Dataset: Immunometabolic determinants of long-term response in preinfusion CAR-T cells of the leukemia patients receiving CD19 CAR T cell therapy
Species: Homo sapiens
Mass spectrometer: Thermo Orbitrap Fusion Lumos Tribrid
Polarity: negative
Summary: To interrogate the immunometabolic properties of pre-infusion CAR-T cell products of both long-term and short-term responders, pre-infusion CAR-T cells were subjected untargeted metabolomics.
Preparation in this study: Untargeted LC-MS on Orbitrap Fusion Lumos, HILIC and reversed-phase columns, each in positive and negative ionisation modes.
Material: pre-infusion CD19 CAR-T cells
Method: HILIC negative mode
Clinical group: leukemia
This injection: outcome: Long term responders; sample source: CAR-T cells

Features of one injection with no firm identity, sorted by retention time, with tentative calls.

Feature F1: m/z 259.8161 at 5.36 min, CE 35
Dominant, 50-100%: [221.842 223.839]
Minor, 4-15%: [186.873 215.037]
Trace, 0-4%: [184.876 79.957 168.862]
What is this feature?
Likely inorganic or metal-containing ion. Confidence 0.80.

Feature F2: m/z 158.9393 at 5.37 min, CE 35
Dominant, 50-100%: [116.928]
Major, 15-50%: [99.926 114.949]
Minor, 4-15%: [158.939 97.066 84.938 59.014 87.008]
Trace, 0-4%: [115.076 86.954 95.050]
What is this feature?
Likely inorganic or metal-containing ion. Confidence 0.80.

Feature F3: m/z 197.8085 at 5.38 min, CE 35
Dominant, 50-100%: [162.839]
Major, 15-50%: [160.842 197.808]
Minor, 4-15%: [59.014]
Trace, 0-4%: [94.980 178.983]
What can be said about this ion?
Likely inorganic or metal-containing ion. Confidence 0.80.

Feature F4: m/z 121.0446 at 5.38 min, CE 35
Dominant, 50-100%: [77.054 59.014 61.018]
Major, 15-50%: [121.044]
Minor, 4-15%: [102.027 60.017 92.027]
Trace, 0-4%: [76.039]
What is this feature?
Mass differences fit CO2 to 77.054.

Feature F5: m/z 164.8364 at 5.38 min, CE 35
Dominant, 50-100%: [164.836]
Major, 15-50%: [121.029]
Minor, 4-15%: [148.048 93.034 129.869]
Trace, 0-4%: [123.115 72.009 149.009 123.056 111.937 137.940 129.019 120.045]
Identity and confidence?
No annotation.

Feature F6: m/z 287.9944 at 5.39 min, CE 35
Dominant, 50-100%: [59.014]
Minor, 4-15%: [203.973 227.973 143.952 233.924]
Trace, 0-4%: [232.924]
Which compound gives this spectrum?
Formula candidates: C8H8N3O5P2-, score 0.65. Top candidate: [M-H]- of C8H9N3O5P2. Assuming C8H8N3O5P2-: fragments: 227.973 C6H4N3O3P2-, 203.973 C4H4N3O3P2-, 59.014 C2H3O2-.

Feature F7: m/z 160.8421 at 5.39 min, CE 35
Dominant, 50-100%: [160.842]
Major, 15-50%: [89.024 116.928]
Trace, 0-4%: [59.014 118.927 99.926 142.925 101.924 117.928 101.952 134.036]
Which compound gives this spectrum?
No annotation.

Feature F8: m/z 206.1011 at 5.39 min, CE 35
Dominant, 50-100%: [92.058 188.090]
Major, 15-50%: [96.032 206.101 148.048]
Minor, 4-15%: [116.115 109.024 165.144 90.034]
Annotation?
Mass differences fit H2O to 188.090. By mass alone: 90.034 C6H4N-.

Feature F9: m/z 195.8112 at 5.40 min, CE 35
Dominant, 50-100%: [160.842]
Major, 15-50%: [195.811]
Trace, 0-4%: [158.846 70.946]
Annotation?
Likely inorganic or metal-containing ion. Confidence 0.80.

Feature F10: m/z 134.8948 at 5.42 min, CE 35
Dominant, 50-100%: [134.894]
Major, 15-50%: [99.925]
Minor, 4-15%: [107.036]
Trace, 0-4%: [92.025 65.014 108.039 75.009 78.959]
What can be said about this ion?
No confident match or formula.

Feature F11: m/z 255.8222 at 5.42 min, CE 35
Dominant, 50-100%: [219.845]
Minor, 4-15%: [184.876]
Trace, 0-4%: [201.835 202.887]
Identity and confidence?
Likely inorganic or metal-containing ion. Confidence 0.80.

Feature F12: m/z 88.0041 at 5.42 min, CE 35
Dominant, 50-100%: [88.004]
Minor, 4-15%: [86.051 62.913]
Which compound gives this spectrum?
Composition C2H2NO3-; not identified further. This scan alone may not settle the call.

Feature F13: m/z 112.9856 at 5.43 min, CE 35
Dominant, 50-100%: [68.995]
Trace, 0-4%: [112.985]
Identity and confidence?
[M-H]- of C2HF3O2, probably Trifluoroacetic acid, O=C(O)C(F)(F)F. This scan alone may not settle the call. Confidence 0.77.
Peak formulas, by exact mass: 112.985 C2F3O2- (precursor); 68.995 CF3- (CO2 lost)
Candidates for C2HF3O2 [M-H]-, with the chance of each: 77% Trifluoroacetic acid, O=C(O)C(F)(F)F; 23% none of these

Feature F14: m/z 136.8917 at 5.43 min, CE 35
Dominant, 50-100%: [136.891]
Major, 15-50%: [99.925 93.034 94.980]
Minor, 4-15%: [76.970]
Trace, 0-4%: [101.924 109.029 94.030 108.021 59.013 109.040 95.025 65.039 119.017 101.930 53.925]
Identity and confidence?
Unknown.

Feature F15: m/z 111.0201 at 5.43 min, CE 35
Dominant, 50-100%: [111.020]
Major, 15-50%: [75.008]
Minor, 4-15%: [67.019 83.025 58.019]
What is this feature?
Best ion formula, uncertain: C4H3N2O2-.

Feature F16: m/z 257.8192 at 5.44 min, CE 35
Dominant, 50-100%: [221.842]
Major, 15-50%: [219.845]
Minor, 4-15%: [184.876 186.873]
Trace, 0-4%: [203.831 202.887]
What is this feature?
Likely inorganic or metal-containing ion. Confidence 0.80.

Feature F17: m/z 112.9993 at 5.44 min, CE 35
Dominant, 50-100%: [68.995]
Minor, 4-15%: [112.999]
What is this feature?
Best ion formula, uncertain: C3HN2O3-. This scan alone may not settle the call. Much of the strong signal is not assigned to this ion. The spectrum may be mixed.

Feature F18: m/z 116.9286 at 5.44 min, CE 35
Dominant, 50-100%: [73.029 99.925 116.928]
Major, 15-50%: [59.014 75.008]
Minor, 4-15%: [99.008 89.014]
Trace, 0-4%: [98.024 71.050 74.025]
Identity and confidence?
Likely inorganic or metal-containing ion. This scan alone may not settle the call. Confidence 0.78. The spectrum may be mixed.

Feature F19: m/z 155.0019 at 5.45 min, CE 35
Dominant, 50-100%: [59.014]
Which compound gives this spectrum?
Best ion formula, uncertain: C3H7O5S-. This spectrum alone may not be enough to confirm it. Confidence 0.84.
Peak formulas, by exact mass: 59.014 C2H3O2- (CH4O3S lost)
Candidates for C3H8O5S [M-H]-, with the chance of each: 45% LLQ, O=S(=O)(O)CC(O)CO; 3% 2,2-dihydroxypropane-1-sulfonic acid, CC(O)(O)CS(=O)(=O)O; 52% none of these

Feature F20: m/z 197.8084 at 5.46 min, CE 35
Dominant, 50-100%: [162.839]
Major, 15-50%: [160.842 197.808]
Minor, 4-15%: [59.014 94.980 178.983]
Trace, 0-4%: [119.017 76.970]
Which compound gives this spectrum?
Likely inorganic or metal-containing ion. Confidence 0.80.

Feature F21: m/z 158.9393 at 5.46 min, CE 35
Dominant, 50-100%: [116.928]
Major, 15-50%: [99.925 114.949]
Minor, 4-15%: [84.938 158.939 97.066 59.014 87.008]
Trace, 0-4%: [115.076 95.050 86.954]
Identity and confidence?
Likely inorganic or metal-containing ion. Confidence 0.80.

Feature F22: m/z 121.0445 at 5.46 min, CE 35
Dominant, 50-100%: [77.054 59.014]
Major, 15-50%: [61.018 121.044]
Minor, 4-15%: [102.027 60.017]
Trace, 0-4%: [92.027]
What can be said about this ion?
Mass differences fit CO2 to 77.054.

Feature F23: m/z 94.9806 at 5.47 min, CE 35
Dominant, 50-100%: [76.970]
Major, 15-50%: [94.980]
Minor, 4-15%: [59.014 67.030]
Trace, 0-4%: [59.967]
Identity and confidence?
Likely inorganic or metal-containing ion. Confidence 0.80. The spectrum may be mixed.

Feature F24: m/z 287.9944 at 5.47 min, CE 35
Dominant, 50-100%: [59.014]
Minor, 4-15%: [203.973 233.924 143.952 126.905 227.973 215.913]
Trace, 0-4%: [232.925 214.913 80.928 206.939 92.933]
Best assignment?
Formula candidates: C8H8N3O5P2-, score 0.54. Top candidate: [M-H]- of C8H9N3O5P2. Assuming C8H8N3O5P2-: assigned ions: 227.973 C6H4N3O3P2-, 203.973 C4H4N3O3P2-, 59.014 C2H3O2-.

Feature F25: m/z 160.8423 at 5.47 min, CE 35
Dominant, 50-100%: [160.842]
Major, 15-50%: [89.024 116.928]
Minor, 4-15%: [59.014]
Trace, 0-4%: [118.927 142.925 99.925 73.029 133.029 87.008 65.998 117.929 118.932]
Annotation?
Unknown.
